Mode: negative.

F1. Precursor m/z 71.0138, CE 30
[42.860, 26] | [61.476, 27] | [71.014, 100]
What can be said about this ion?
The ion is C3H3O2-. A better scan would help confirm this. RT 0.7 min.

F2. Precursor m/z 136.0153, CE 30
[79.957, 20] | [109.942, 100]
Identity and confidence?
Likely inorganic or metal-containing ion. Confidence 0.65. The spectrum may be mixed. RT 0.7 min.

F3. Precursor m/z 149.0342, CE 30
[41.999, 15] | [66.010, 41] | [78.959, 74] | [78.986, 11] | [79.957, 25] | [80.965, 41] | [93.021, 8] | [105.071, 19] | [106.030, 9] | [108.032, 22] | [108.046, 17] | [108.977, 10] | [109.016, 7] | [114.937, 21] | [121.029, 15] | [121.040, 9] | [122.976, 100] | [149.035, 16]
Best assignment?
Fragments with one fitting formula: 121.040 C6H5N2O-. RT 0.8 min.

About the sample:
Acquired on: Thermo Orbitrap Exploris 120
Preparation in this study: Cells scraped in cold 80% methanol, sonicated, dried under nitrogen, reconstituted; HILIC (BEH Amide) negative-mode Orbitrap Exploris 120, m/z 70-1050, MS2 HCD; pooled QC injected every 10 runs.
Study design: Untargeted metabolomics of wild-type and CRISPR TIGAR-knockout HT-29 Cl.16E goblet-like colon cells grown in bicarbonate-free DMEM with dialyzed serum. The design compares knockout with wild type, three biological replicates each, to see effects on the pentose phosphate pathway.
Run type: pooled QC
Sample: chromatography: HILIC; ACQUITY UPLC BEH Amide (150 x 2.1 mm, 1.7 μm); material: Tumor cells
Dataset: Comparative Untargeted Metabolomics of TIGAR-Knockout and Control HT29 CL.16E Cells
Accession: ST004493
